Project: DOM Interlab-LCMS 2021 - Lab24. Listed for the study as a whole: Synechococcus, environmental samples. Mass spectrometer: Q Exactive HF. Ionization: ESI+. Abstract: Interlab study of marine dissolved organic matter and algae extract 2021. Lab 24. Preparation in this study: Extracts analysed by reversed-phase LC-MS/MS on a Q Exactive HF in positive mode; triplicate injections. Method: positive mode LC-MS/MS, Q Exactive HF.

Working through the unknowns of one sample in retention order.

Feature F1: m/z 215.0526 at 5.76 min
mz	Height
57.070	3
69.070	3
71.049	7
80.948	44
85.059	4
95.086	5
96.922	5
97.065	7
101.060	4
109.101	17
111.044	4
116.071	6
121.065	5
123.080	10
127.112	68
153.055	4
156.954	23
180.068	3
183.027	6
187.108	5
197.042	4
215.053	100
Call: Ion formula probably C7H12NaO6+.

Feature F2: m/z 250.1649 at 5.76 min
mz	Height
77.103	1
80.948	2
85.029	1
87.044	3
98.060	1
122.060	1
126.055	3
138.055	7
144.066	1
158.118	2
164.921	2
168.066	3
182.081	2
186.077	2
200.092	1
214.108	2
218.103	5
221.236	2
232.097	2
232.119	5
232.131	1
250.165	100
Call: Ion formula probably C11H24NO5+. The call may need more than this one scan.

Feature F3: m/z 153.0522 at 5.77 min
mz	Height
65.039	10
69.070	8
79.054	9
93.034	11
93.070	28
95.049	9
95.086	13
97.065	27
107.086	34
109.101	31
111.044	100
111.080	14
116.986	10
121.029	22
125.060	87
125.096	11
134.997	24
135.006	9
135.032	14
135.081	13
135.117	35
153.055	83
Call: Small ions: 111.044 C6H7O2+, 97.065 C6H9O+, 69.070 C5H9+.

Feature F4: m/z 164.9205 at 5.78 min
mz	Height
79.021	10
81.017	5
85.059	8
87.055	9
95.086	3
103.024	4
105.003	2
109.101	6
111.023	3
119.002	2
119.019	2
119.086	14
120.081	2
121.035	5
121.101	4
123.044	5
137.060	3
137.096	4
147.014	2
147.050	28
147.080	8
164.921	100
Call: Not annotated.

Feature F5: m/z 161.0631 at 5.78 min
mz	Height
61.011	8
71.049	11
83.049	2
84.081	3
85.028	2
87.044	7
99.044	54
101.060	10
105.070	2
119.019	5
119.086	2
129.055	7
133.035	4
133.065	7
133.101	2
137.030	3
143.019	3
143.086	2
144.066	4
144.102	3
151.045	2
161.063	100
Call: Ion formula probably C7H13O2S+. The call may need more than this one scan. (p = 0.70).
Fragment ions: 161.063: precursor; 101.060: C5H9O2+ loss of C2H4S; 99.044: C5H7O2+ loss of C2H6S; 87.044: C4H7O2+ loss of C3H6S; 71.049: C4H7O+ loss of C3H6OS; 61.011: C2H5S+ loss of C5H8O2

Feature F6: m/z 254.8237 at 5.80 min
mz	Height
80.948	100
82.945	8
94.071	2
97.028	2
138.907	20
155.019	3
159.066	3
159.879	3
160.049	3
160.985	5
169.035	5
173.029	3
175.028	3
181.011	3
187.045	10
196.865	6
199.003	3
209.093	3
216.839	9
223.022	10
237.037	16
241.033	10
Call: Reads as salt cluster ion (Cl4Na5+). (p = 0.97)

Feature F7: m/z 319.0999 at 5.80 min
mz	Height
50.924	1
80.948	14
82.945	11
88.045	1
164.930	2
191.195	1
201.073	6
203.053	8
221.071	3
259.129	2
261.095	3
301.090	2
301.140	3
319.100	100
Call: Likely formula C11H20O9 ([M+Na]+, ion C11H20NaO9+).

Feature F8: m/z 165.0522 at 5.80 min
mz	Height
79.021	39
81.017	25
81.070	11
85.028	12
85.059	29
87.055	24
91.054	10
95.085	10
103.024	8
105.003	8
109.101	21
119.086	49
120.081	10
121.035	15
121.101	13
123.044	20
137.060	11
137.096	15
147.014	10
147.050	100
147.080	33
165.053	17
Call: Small ions: 123.044 C7H7O2+, 85.028 C4H5O2+, 81.070 C6H9+.

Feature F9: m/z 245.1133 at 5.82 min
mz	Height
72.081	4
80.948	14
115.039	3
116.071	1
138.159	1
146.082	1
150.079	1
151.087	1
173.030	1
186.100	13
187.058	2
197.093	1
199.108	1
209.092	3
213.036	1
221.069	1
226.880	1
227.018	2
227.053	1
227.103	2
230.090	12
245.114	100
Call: Ion formula C10H17N2O5+; adduct and structure open. Likely class: Carboxylic acids and derivatives. (p = 0.99).
Fragment ions: 245.114: precursor; 230.090: C9H14N2O5+•; 227.103: C10H15N2O4+ loss of H2O; 209.092: C10H13N2O3+ loss of 2 H2O; 199.108: C9H15N2O3+ loss of CH2O2; 197.093: C9H13N2O3+ loss of CH4O2; 151.087: C8H11N2O+ loss of C2H6O4; 116.071: C5H10NO2+ loss of C5H7NO3; 115.039: C5H7O3+ loss of C5H10N2O2; 72.081: C4H10N+ loss of C6H7NO5

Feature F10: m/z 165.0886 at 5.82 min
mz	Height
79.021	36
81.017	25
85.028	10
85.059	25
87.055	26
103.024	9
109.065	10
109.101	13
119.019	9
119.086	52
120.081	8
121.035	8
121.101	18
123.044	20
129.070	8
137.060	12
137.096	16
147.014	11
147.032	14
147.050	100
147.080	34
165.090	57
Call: Small ions: 120.081 C8H10N+, 109.101 C8H13+, 109.065 C7H9O+, 85.028 C4H5O2+.

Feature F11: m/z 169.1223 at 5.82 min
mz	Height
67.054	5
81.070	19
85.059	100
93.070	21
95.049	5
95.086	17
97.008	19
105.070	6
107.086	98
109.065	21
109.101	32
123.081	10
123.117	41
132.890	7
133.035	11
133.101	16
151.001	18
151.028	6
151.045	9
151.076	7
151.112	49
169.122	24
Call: Likely formula C10H16O2 ([M+H]+, ion C10H17O2+). (p = 0.95).
Fragment ions: 169.122: precursor; 151.112: C10H15O+ loss of H2O; 133.101: C10H13+ loss of 2 H2O; 123.117: C9H15+ loss of CH2O2; 123.081: C8H11O+ loss of C2H6O; 109.101: C8H13+ loss of C2H4O2; 109.065: C7H9O+ loss of C3H8O; 107.086: C8H11+ loss of C2H6O2; 105.070: C8H9+ loss of C2H8O2; 95.086: C7H11+ loss of C3H6O2; 95.049: C6H7O+ loss of C4H10O; 93.070: C7H9+ loss of C3H8O2; 81.070: C6H9+ loss of C4H8O2; 67.054: C5H7+ loss of C5H10O2

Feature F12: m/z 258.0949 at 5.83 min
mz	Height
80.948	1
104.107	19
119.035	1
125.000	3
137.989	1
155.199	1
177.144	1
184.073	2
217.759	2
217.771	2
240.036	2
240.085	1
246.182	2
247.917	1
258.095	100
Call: Tentatively Methyl 2-acetamido-2-deoxy-glucopyranoside, COC1OC(CO)C(O)C(O)C1NC(C)=O or a related isomer (C9H17NO6, [M+Na]+). Likely class: Organooxygen compounds. This ion alone may not settle the call. (p = 0.57).
Fragment ions: 258.095: precursor; 240.085: C9H15NNaO5+ loss of H2O; 184.073: C9H12O4+•; 104.107: C5H14NO+ loss of C4H3NaO5

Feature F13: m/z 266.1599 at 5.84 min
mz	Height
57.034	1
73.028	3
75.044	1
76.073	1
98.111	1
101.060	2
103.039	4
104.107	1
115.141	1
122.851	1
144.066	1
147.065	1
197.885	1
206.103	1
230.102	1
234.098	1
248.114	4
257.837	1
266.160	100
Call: Losses from the precursor: C6H10O5 to 104.107. Small ions: 147.065 C6H11O4+, 104.107 C5H14NO+, 103.039 C4H7O3+, 101.060 C5H9O2+, 75.044 C3H7O2+, 73.028 C3H5O2+, 57.034 C3H5O+.

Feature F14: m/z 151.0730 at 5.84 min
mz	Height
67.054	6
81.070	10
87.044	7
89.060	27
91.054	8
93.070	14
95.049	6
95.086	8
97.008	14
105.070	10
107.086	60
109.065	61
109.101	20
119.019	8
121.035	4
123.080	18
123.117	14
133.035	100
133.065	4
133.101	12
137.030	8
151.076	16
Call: Ion formula C9H11O2+; adduct and structure open.

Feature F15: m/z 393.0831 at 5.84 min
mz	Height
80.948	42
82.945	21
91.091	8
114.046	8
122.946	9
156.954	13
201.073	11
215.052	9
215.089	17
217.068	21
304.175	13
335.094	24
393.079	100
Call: Likely metal adduct ion. (p = 0.55)
